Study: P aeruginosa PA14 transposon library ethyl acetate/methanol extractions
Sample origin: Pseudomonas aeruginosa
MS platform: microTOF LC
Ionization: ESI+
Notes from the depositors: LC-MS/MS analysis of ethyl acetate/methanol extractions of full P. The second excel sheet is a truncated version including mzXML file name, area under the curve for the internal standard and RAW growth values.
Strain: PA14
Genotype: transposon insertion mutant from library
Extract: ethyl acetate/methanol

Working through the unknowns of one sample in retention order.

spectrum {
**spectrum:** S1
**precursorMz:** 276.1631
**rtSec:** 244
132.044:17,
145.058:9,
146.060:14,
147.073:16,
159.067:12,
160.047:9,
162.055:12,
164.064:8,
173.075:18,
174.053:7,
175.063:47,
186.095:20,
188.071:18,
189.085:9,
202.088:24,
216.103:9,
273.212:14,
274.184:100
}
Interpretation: Tentative composition C16H22NO3+. A better scan would help confirm this.

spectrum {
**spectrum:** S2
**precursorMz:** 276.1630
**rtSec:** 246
132.046:14 C8H6NO+,
146.061:28 C9H8NO+,
147.067:10,
159.070:23,
162.055:25 C9H8NO2+,
172.076:14 C11H10NO+,
174.062:7,
175.064:100,
176.066:33,
178.049:11 C9H8NO3+ (loss of C7H14),
182.087:7,
186.086:10,
189.079:7,
200.118:9,
202.087:24 C12H12NO2+ (loss of C4H10O),
216.107:11,
274.182:76,
276.161:23 precursor
}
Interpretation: Tentative composition C16H22NO3+. A better scan would help confirm this. (p = 0.70).
Chance of each structure: 2-heptyl-1,3-dihydroxyquinolin-4-one, CCCCCCCc1c(O)c(=O)c2ccccc2n1O as [M+H]+: 0.09; 1-hydroxy-2-(7-hydroxyheptyl)quinolin-1-ium-4-ol, OCCCCCCCc1cc(O)c2ccccc2[n+]1O as [M+H]+: 0.07; 3-hydroxy-2-(7-hydroxyheptyl)-1H-quinolin-4-one, OCCCCCCCc1nc2ccccc2c(O)c1O as [M+H]+ (in silico): 0.07; something else: 0.77

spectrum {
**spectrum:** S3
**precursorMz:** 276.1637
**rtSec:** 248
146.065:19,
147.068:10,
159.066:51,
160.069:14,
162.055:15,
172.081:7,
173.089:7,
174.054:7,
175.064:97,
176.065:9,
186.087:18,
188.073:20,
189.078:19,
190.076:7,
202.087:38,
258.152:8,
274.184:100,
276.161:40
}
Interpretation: Likely calcium adduct ion: CaC15H26NO+. A better scan would help confirm this. (p = 0.67)

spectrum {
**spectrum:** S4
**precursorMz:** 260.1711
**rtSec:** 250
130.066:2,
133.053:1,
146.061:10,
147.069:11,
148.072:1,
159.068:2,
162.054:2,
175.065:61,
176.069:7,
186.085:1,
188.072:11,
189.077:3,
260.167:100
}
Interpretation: Likely calcium adduct ion: CaC15H26N+. A better scan would help confirm this. (p = 0.77)

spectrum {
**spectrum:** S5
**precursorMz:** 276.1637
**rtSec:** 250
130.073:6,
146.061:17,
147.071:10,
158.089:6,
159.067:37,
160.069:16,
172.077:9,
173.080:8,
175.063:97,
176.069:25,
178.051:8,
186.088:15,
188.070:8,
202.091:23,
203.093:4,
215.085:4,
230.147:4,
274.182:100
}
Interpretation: Likely calcium adduct ion: CaC15H26NO+. A better scan would help confirm this. (p = 0.65)

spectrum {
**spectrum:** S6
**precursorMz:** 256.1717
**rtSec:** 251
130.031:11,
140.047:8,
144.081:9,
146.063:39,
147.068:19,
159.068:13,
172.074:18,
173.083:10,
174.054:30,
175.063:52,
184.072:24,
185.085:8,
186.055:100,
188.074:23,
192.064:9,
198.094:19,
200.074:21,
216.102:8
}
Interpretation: Tentative composition C17H22NO+. A better scan would help confirm this. Some main peaks are unassigned, so the spectrum may be mixed.

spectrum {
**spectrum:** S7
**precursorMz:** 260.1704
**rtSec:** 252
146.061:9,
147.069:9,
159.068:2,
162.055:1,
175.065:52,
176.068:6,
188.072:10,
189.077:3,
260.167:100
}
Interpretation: Likely calcium adduct ion: CaC15H26N+. A better scan would help confirm this. (p = 0.75)

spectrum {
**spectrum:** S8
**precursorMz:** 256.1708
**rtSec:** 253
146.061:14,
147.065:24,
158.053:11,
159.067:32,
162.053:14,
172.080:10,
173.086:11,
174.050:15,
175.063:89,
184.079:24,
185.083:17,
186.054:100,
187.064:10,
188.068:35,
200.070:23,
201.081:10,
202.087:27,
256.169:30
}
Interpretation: Likely calcium adduct ion: CaC13H28O2+. (p = 0.89)

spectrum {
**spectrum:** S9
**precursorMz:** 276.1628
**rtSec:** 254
146.060:13 C9H8NO+,
147.068:25,
158.057:5,
159.066:24,
160.071:7,
162.064:7,
172.077:9 C11H10NO+,
175.063:100,
176.068:16,
186.089:17 C12H12NO+ (loss of C4H10O2),
188.073:17,
189.073:9,
201.104:5,
202.082:20,
203.089:6,
273.204:8,
274.182:98,
276.160:31 precursor
}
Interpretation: Tentative composition C16H22NO3+. A better scan would help confirm this. (p = 0.70).
Chance of each structure: 2-heptyl-1,3-dihydroxyquinolin-4-one, CCCCCCCc1c(O)c(=O)c2ccccc2n1O as [M+H]+: 0.09; 1-hydroxy-2-(7-hydroxyheptyl)quinolin-1-ium-4-ol, OCCCCCCCc1cc(O)c2ccccc2[n+]1O as [M+H]+: 0.07; 3-hydroxy-2-(7-hydroxyheptyl)-1H-quinolin-4-one, OCCCCCCCc1nc2ccccc2c(O)c1O as [M+H]+ (in silico): 0.07; something else: 0.77

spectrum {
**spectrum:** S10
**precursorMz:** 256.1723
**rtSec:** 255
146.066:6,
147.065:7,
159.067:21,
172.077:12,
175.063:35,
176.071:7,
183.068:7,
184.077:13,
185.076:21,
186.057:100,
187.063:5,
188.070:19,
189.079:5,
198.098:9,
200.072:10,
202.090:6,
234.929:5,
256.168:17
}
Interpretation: Likely calcium adduct ion: CaC13H28O2+. (p = 0.89)

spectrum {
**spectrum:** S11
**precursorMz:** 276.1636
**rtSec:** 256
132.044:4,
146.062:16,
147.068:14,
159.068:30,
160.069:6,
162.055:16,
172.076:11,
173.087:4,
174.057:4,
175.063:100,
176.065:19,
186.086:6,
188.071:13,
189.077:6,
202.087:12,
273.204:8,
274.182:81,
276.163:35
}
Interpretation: Likely calcium adduct ion: CaC15H26NO+. A better scan would help confirm this. (p = 0.53)

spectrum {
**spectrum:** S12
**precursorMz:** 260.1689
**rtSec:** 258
130.067:1,
146.061:8 C9H8NO+,
147.068:9,
159.069:7,
160.071:2,
162.054:2 C9H8NO2+ (loss of C7H14),
172.077:3 C11H10NO+ (loss of C5H12O),
174.054:2,
175.063:49,
176.069:8 C10H10NO2+ (loss of C6H12),
186.056:25,
187.059:4,
188.071:9 C11H10NO2+ (loss of C5H12),
189.078:3,
200.081:2,
202.086:2 C12H12NO2+ (loss of C4H10),
258.152:13,
260.167:100 precursor
}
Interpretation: Likely formula C16H21NO2 ([M+H]+, ion C16H22NO2+). (p = 0.74).
Chance of each structure for C16H21NO2 [M+H]+: 2-heptyl-3-hydroxy-4(1H)-Quinolone, CCCCCCCc1nc2ccccc2c(O)c1O: 0.24; something else: 0.76

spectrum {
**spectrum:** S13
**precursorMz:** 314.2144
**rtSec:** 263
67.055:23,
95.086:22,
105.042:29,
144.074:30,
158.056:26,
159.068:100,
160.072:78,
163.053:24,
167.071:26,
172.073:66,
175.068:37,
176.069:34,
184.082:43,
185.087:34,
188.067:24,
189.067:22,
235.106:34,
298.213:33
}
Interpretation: Tentative composition C20H28NO2+.

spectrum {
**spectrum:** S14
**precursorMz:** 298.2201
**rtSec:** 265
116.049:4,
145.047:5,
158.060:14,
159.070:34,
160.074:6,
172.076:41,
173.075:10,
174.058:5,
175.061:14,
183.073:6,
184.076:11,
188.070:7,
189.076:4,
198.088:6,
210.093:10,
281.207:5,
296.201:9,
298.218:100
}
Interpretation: Likely formula C20H27NO ([M+H]+, ion C20H28NO+).

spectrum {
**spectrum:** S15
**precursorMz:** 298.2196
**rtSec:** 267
118.063:5,
130.064:6 C9H8N+,
136.108:5,
146.988:6,
159.067:48,
160.073:11,
172.078:37 C11H10NO+,
173.086:9,
175.062:5,
176.073:6,
183.068:5,
184.082:12,
196.073:10,
198.088:5,
212.112:9,
264.967:5,
296.193:5,
298.216:100 precursor
}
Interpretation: Likely formula C20H27NO ([M+H]+, ion C20H28NO+). A better scan would help confirm this. (p = 0.83).
Chance of each structure for C20H27NO [M+H]+: 2-undec-3-enyl-1H-quinolin-4-one, CCCCCCCC=CCCc1cc(=O)c2ccccc2[nH]1: 0.25; 2-[(Z)-undec-4-enyl]-1H-quinolin-4-one, CCCCCCC=CCCCc1cc(=O)c2ccccc2[nH]1: 0.08; 3-ethyl-2-non-1-enyl-1H-quinolin-4-one, CCCCCCCC=Cc1[nH]c2ccccc2c(=O)c1CC: 0.03; something else: 0.64
